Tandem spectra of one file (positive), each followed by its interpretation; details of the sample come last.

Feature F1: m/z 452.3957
57.071 220 C4H9+
71.086 310 C5H11+
73.066 64 C4H9O+
85.102 178 C6H13+
89.060 999
133.086 469
177.112 109
239.149 152
283.264 269
410.273 129
435.368 223
438.316 71
-> [M+NH4]+ of C24H50O6; a weak lead is CCCCCCCCCCCCCCOCCOCCOCCOCCOCCO or something close to it. RT = 1040 s.
Possible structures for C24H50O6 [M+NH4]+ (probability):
  CCCCCCCCCCCCCCOCCOCCOCCOCCOCCO, p=0.64
  none of these, p=0.36

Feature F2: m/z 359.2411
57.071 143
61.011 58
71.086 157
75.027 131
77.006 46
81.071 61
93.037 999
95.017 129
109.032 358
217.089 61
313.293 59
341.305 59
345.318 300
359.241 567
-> Fragments with one fitting formula: 81.071 C6H9+, 71.086 C5H11+. RT = 1026 s

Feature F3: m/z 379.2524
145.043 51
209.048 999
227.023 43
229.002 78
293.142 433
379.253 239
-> Tentative formulas, best first: C19H39O5S+ (58% of fragment height). Top candidate: [M+H]+ of C19H38O5S. Under C19H39O5S+: fragment formulas: 293.142 C13H25O5S+, 209.048 C7H13O5S+. RT = 1033 s

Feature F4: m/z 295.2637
57.071 405 C4H9+
67.055 292 C5H7+
69.071 676 C5H9+
81.071 666 C6H9+
83.086 621 C6H11+
95.086 636 C7H11+
97.102 724 C7H13+
109.102 513 C8H13+
123.117 285 C9H15+
133.102 351 C10H13+
149.133 285 C11H17+
225.043 304
245.227 999 C18H29+ (CH6O2 lost)
263.237 844 C18H31O+ (CH4O lost)
-> Likely formula C19H34O2 ([M+H]+, ion C19H35O2+). RT = 1032 s

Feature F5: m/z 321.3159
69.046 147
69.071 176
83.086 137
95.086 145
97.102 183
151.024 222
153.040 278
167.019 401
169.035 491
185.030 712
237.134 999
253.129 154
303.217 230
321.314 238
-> Ion formula C22H41O+; adduct and structure open. Much of the strong signal is not assigned to this ion. RT = 1030 s

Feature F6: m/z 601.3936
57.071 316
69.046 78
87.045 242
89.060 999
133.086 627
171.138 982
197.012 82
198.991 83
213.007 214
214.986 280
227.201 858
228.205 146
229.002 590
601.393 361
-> Fragments with one fitting formula: 133.086 C6H13O3+, 89.060 C4H9O2+, 87.045 C4H7O2+, 69.046 C3H5N2+. Possible markers: 133.086 (polyethylene glycol unit), 89.060 (polyethylene glycol unit). Tentative formulas, best first: C28H53N6O8+ (79% of fragment height). RT = 1026 s

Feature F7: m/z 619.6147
57.071 212 C4H9+
69.071 285 C5H9+
81.071 208 C6H9+
83.086 388 C6H11+
95.086 253 C7H11+
97.102 397 C7H13+
111.117 155 C8H15+
135.117 232 C10H15+
149.133 165 C11H17+
247.242 185 C18H31+
265.253 198 C18H33O+
282.280 751 C18H36NO+
321.315 195 C22H41O+
338.342 999 C22H44NO+
-> Tentative composition C40H79N2O2+. RT = 1016 s

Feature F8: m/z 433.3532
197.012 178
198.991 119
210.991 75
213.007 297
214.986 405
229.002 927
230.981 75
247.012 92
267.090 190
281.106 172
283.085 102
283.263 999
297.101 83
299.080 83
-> Likely formula C24H48O6 ([M+H]+, ion C24H49O6+). Much of the strong signal is not assigned to this ion. RT = 1045 s

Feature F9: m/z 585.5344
69.046 66 C3H5N2+
89.060 207
133.086 111
177.113 42
304.262 999 C18H35NNaO+
-> Tentative composition C36H70N2NaO2+. RT = 1027 s

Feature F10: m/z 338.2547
57.071 458 C4H9+
69.071 474 C5H9+
71.086 287 C5H11+
81.071 319 C6H9+
83.086 639 C6H11+
95.086 329 C7H11+
97.102 530 C7H13+
109.102 212 C8H13+
111.117 270 C8H15+
121.102 199 C9H13+
135.117 259 C10H15+
256.264 999
303.305 310
321.316 380
-> Tentative composition C16H36NO6+. RT = 1028 s

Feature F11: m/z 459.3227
69.046 999 C3H5N2+
95.086 40 C7H11+
171.014 139
173.011 133
192.962 43
427.292 106
441.296 209
-> Tentative composition C27H43N2O4+. RT = 1044 s

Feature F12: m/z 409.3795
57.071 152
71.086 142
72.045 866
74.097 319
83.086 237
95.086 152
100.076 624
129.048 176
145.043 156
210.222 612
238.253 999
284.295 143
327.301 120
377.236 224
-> Tentative formulas, best first: C25H49N2O2+ (83% of fragment height). Under C25H49N2O2+: peaks explained: 327.301 C19H39N2O2+, 284.295 C18H38NO+, 238.253 C16H32N+, 210.222 C14H28N+, 100.076 C5H10NO+, 95.086 C7H11+, 83.086 C6H11+, 74.097 C4H12N+, 72.045 C3H6NO+, 71.086 C5H11+, 57.071 C4H9+. RT = 1048 s

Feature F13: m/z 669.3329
57.071 116 C4H9+
83.050 266 C5H7O+
89.060 209
133.086 132
181.026 893 C5H10O5P+
245.094 154 C11H18O4P+
301.157 234 C15H26O4P+
313.120 237 C15H22O5P+
339.228 47
369.183 999 C19H30O5P+
507.418 116
557.207 202 C26H39O9P2+
613.270 579 C30H47O9P2+ (C4H8 lost)
669.332 530 C34H55O9P2+ (precursor)
-> Tentative composition C34H55O9P2+. RT = 1022 s

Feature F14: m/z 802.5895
89.060 185 C4H9O2+
133.086 140 C6H13O3+
283.264 999 C18H35O2+
-> Likely CCCCCCCCCCCCCCCC(=O)OCCOCCOCCOCCOCCOCCOCCOCCOCCOCCOCCOCCO or a close isomer (C40H80O14, [M+NH4]+). RT = 1041 s.
Possible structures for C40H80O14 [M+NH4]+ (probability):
  CCCCCCCCCCCCCCCC(=O)OCCOCCOCCOCCOCCOCCOCCOCCOCCOCCOCCOCCO, p=0.72
  none of these, p=0.28

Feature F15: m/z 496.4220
57.071 288 C4H9+
71.086 235 C5H11+
85.102 160 C6H13+
87.045 124 C4H7O2+
89.060 999
99.045 65 C5H7O2+
133.086 472
177.112 144
225.043 74
227.023 92
283.264 681
284.267 97
461.330 96
479.398 116 C26H55O7+ (NH3 lost)
-> [M+NH4]+ of C26H54O7; a weak lead is 3,6,9,12,15,18-Hexaoxadotriacontan-1-ol, CCCCCCCCCCCCCCOCCOCCOCCOCCOCCOCCO or something close to it. RT = 1039 s.
Possible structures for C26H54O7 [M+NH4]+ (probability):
  3,6,9,12,15,18-Hexaoxadotriacontan-1-ol, CCCCCCCCCCCCCCOCCOCCOCCOCCOCCOCCO, p=0.54
  none of these, p=0.46

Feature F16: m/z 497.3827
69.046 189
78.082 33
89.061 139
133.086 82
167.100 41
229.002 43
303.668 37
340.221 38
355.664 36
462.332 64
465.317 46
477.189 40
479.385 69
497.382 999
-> Fragments with one fitting formula: 89.061 C4H9O2+, 69.046 C3H5N2+. Possible markers: 89.061 (polyethylene glycol unit). RT = 1031 s

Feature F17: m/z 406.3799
57.071 47 C4H9+
69.046 648 C3H5N2+
137.044 42
171.014 171
227.201 999
255.232 65
256.236 42
338.342 41
389.326 121
-> Tentative composition C25H48N3O+. RT = 1032 s

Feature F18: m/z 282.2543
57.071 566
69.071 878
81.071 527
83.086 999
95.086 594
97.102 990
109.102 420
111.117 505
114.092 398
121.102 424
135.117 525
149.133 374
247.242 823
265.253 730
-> Fragments with one fitting formula: 149.133 C11H17+, 135.117 C10H15+, 121.102 C9H13+, 114.092 C6H12NO+, 111.117 C8H15+, 109.102 C8H13+, 97.102 C7H13+, 95.086 C7H11+, 83.086 C6H11+, 81.071 C6H9+, 69.071 C5H9+, 57.071 C4H9+. Tentative formulas, best first: C16H32N3O+ (94% of fragment height). RT = 1027 s

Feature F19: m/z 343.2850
67.055 77 C5H7+
69.071 67 C5H9+
81.071 101 C6H9+
83.086 127 C6H11+
95.086 73 C7H11+
109.032 129
111.081 65 C7H11O+
149.133 481 C11H17+
159.117 88 C12H15+
167.143 299 C11H19O+
213.149 88 C12H21O3+
231.160 999 C12H23O4+
240.233 93
287.222 223 C16H31O4+ (C4H8 lost)
-> [M+H]+ of C20H38O4; a weak lead is dibutyl dodecanedioate, CCCCOC(=O)CCCCCCCCCCC(=O)OCCCC or something close to it. RT = 1038 s.
Possible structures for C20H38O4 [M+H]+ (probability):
  dibutyl dodecanedioate, CCCCOC(=O)CCCCCCCCCCC(=O)OCCCC, p=0.39
  none of these, p=0.61

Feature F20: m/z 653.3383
57.071 101 C4H9+
83.050 144 C5H7O+
89.060 182
133.086 100
161.036 89 C6H10O3P+
225.068 94 C11H14O3P+
227.084 104 C11H16O3P+
227.201 89 C14H27O2+
255.079 56 C12H16O4P+
281.131 101 C15H22O3P+
367.204 155 C20H32O4P+
447.171 88 C20H33O7P2+
597.274 170
653.338 999 C34H55O8P2+ (precursor)
-> Tentative composition C34H55O8P2+. RT = 1036 s

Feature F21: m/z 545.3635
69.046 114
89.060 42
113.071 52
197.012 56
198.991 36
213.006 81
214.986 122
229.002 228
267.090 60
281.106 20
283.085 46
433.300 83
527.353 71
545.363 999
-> Neutral losses: H2O to 527.353. Fragments with one fitting formula: 113.071 C5H9N2O+, 89.060 C4H9O2+, 69.046 C3H5N2+. Possible markers: 89.060 (polyethylene glycol unit). RT = 1033 s

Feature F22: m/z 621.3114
57.071 67 C4H9+
83.050 158 C5H7O+
87.045 22 C4H7O2+
89.060 60
133.086 35
147.117 70 C11H15+
151.016 24 C4H8O4P+
227.047 35 C10H12O4P+
253.135 15
283.110 23 C14H20O4P+
283.264 43 C18H35O2+
433.155 205 C19H31O7P2+
565.249 290 C29H43O7P2+ (C4H8 lost)
621.312 999 C33H51O7P2+ (precursor)
-> Tentative composition C33H51O7P2+. The call may need more than this one scan. RT = 1019 s

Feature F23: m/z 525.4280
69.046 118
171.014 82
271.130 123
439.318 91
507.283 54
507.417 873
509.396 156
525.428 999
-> Tentative formulas, best first: C30H57N2O5+ (59% of fragment height). Top candidate: [M+H]+ of C30H56N2O5. Under C30H57N2O5+: fragment formulas: 509.396 C29H53N2O5+, 507.417 C30H55N2O4+, 439.318 C24H43N2O5+, 271.130 C12H19N2O5+, 69.046 C3H5N2+. RT = 1021 s

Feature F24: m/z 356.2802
57.071 74 C4H9+
69.071 66 C5H9+
97.102 65 C7H13+
110.926 63
148.067 66
161.096 979 C11H13O+
176.120 278 C12H16O+•
177.091 453 C11H13O2+
249.185 999
254.248 307 C16H32NO+
282.279 304 C18H36NO+ (C2H2O3 lost)
310.313 72
338.306 136
338.342 240
-> Tentative composition C20H38NO4+. RT = 1037 s

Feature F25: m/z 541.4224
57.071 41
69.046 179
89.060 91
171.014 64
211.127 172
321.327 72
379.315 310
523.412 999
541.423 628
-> Neutral losses: H2O to 523.412. Fragments with one fitting formula: 89.060 C4H9O2+, 69.046 C3H5N2+. RT = 1025 s

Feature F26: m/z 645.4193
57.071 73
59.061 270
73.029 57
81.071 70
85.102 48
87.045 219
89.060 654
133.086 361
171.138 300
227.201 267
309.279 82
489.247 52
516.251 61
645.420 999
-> Fragments with one fitting formula: 133.086 C6H13O3+, 89.060 C4H9O2+, 87.045 C4H7O2+, 85.102 C6H13+, 81.071 C6H9+, 59.061 C2H7N2+, 57.071 C4H9+. Possible markers: 133.086 (polyethylene glycol unit), 89.060 (polyethylene glycol unit). Tentative formulas, best first: C30H57N6O9+ (82% of fragment height). RT = 1026 s

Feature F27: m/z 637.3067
57.071 129 C4H9+
83.050 183 C5H7O+
89.060 66
147.117 126 C11H15+
215.143 26 C15H19O+
227.047 28
239.047 55 C11H12O4P+
271.206 36
337.024 25
393.087 49 C15H23O8P2+
449.149 336 C19H31O8P2+
525.181 50 C25H35O8P2+
581.244 272 C29H43O8P2+ (C4H8 lost)
637.306 999 C33H51O8P2+ (precursor)
-> Likely formula C33H50O8P2 ([M+H]+, ion C33H51O8P2+). RT = 1041 s.
Possible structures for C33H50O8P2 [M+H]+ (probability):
  CC(C)(C)c1ccc(OP2(=O)OCC3(CO2)COP(=O)(Oc2ccc(C(C)(C)C)cc2C(C)(C)C)OC3)c(C(C)(C)C)c1, p=0.43
  none of these, p=0.57

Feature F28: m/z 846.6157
87.045 48 C4H7O2+
89.060 195 C4H9O2+
133.086 136 C6H13O3+
283.263 999 C18H35O2+
-> Likely CCCCCCCCCCCCCCCC(=O)OCCOCCOCCOCCOCCOCCOCCOCCOCCOCCOCCOCCOCCO or a close isomer (C42H84O15, [M+NH4]+). RT = 1040 s.
Possible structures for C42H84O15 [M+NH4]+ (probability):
  CCCCCCCCCCCCCCCC(=O)OCCOCCOCCOCCOCCOCCOCCOCCOCCOCCOCCOCCOCCO, p=0.74
  none of these, p=0.26

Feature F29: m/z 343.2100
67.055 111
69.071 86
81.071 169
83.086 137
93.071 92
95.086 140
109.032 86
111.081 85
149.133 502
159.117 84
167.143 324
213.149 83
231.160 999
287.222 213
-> Fragments with one fitting formula: 159.117 C12H15+, 149.133 C11H17+, 111.081 C7H11O+, 95.086 C7H11+, 93.071 C7H9+, 83.086 C6H11+, 81.071 C6H9+, 69.071 C5H9+, 67.055 C5H7+. Tentative formulas, best first: C16H32NaO6+ (89% of fragment height). RT = 1030 s

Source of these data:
Instrument: Q Exactive
Study design: Soil bacterial isolates from a citizen-science antibiotic discovery project were grown and extracted for LC-MS/MS. The dataset was used to mine non-ribosomal peptides by matching spectra to genomes. Runs are one per strain plus blanks or controls, with no treatment groups.
Sample: run type: blank
Project: Tiny Earth JGI strains Batch 1
Tags: Tiny Earth, JGI, Antibiotic Discovery
